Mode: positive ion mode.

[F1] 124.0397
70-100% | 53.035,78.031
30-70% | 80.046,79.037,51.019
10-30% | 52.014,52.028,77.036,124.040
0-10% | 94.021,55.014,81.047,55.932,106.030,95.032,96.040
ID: Ion formula C6H6NO2+; adduct and structure open. This scan alone may not settle the call. Much of the strong signal is not assigned to this ion. Eluted at 26 s.

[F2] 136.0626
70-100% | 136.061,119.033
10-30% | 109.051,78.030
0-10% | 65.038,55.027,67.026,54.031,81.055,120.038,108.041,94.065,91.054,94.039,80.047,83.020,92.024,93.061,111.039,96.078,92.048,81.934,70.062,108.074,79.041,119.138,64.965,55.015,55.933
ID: Ion formula C5H6N5+; adduct and structure open. This scan alone may not settle the call. Eluted at 27 s.

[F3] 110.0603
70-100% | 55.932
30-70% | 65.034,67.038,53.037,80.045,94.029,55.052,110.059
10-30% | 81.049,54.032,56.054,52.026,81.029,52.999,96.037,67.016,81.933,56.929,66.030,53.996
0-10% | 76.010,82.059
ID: Ion formula C6H8NO+; adduct and structure open. This scan alone may not settle the call. Much of the strong signal is not assigned to this ion. Eluted at 26 s.

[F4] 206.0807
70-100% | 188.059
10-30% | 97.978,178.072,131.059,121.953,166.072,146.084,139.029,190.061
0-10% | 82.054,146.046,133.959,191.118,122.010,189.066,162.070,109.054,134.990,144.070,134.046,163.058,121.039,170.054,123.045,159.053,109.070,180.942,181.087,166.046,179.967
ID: Ion formula C11H12NO3+; adduct and structure open. This scan alone may not settle the call. Eluted at 33 s.

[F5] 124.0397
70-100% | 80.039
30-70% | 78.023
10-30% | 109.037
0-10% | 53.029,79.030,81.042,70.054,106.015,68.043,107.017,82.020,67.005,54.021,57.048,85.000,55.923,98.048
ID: Ion formula C6H6NO2+; adduct and structure open. This scan alone may not settle the call. Much of the strong signal is not assigned to this ion. Eluted at 25 s.

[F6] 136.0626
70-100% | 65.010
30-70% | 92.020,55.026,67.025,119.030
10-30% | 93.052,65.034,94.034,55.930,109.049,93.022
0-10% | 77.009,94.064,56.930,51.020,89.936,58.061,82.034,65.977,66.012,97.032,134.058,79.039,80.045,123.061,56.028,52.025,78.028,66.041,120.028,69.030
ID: Ion formula C5H6N5+; adduct and structure open. This scan alone may not settle the call. Much of the strong signal is not assigned to this ion. Eluted at 26 s.

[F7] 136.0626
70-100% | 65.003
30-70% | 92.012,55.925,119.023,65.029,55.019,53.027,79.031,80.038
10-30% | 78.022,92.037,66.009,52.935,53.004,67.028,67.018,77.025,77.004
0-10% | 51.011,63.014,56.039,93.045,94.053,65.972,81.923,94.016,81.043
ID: Best ion formula, uncertain: C5H6N5+. This scan alone may not settle the call. Much of the strong signal is not assigned to this ion. Eluted at 29 s.

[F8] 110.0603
70-100% | 67.040,80.047
30-70% | 94.026,53.037 [C4H5+ (C2H3NO lost)]
10-30% | 65.036,66.032 [C4H4N+ (C2H4O lost)],92.048 [C6H6N+ (H2O lost)],95.030,51.022 [C4H3+ (C2H5NO lost)],55.932
0-10% | 68.041,52.017 [C3H2N+ (C3H6O lost)],91.042,52.999,54.039,71.927,79.041,50.012
ID: Ion C6H8NO+, likely [M+H]+ of C6H7NO; structure open. Likely class: Pyridines and derivatives. This scan alone may not settle the call. Estimated probability 0.93. Eluted at 27 s.
Chance of each structure for C6H7NO [M+H]+: 0.16 6-Methyl-3-hydroxypyridine, Cc1ccc(O)cn1; 0.03 3-Hydroxy-2-methylpyridine, Cc1ncccc1O; 0.81 none of these

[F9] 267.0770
70-100% | 203.068 [C10H12NaO3+ (H4N2S lost)]
30-70% | 211.137
10-30% | 183.140,176.049 [C8H11NNaS+ (C2H5NO3 lost)],146.050,161.067 [C7H10N2NaO+ (C3H6O2S lost)],96.071,174.049
0-10% | 205.040 [C8H10N2NaOS+ (C2H6O2 lost)],161.036,177.046,52.007,208.090,129.064,196.050,242.091,202.073,180.057,225.015,182.158,209.093 [C10H13N2O3+ (H3NaS lost)],252.037,163.080 [C7H15O2S+ (C3HN2NaO lost)],253.153,199.093,255.065,139.063,165.009,209.999,236.082,195.009
ID: Best ion formula, uncertain: C10H16N2NaO3S+. This scan alone may not settle the call. Estimated probability 0.69. Eluted at 31 s.
Chance of each structure for C10H16N2O3S [M+Na]+: 0.26 Cyclo(L-Pro-OMet), C[S+]([O-])CCC1NC(=O)C2CCCN2C1=O; 0.74 none of these

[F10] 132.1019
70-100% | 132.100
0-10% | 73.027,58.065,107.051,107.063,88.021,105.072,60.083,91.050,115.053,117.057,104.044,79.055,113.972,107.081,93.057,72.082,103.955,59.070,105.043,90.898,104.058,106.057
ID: Best ion formula, uncertain: C6H14NO2+. Eluted at 37 s.

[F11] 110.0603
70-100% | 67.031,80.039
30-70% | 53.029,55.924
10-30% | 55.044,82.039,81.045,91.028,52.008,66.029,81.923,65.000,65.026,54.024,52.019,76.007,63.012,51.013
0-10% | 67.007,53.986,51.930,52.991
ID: Best ion formula, uncertain: C6H8NO+. Much of the strong signal is not assigned to this ion. Eluted at 25 s.

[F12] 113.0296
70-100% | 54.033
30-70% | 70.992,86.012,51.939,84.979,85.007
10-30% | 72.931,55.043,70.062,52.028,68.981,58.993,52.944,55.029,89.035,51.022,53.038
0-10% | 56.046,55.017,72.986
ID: Small ions: 54.033 C3H4N+. No confident formula. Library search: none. Eluted at 34 s.

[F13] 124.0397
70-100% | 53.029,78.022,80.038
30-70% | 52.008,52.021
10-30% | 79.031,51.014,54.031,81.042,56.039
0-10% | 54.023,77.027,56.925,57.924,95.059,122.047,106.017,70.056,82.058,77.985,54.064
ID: Ion formula C6H6NO2+; adduct and structure open. This scan alone may not settle the call. Much of the strong signal is not assigned to this ion. Eluted at 25 s.

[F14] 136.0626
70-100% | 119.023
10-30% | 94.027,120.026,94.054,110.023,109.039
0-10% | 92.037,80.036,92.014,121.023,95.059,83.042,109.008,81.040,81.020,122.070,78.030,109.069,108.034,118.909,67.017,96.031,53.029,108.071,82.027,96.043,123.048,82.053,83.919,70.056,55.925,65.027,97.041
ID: Best ion formula, uncertain: C5H6N5+. This scan alone may not settle the call. Eluted at 25 s.

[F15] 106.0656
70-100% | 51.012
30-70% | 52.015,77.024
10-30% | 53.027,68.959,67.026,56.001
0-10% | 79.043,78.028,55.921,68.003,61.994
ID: Best ion formula, uncertain: C7H8N+. This ion alone may not settle the call. Much of the strong signal is not assigned to this ion. Eluted at 30 s.

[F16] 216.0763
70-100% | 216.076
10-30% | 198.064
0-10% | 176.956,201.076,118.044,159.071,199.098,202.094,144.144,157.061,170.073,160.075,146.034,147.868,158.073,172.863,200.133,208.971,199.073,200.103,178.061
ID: [M+H]+ of C11H9N3O2; a weak lead is Pirquinozol, O=c1[nH]c2ccccc2c2cc(CO)nn12 or something close to it. Eluted at 37 s.

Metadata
Organism: Antarctic bacteria
Instrument: Agilent QTOF
Preparation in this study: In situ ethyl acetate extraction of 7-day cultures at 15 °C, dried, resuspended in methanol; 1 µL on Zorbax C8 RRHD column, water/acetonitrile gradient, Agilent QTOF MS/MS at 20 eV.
Medium: IMA
Treatment: untreated control
Project: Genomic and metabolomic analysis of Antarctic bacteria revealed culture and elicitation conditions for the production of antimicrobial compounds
